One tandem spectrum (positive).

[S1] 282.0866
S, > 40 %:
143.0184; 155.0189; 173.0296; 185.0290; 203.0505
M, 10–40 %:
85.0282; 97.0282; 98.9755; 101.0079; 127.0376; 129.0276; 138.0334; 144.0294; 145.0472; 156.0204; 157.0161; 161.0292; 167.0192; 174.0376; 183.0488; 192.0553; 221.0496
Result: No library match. Formula: undetermined. Small ions: 85.0282 C4H5O2+. Observed at 15 s.

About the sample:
Organism or sample type: Homo sapiens
Mass spectrometer: maXis
Preparation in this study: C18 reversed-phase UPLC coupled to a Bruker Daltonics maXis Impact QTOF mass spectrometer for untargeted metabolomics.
Method: C18 RP-UPLC, Bruker maXis Impact
Dataset: ONR Fecal match - ONR Plasma match
Keywords: human feces, human plasma
Accession: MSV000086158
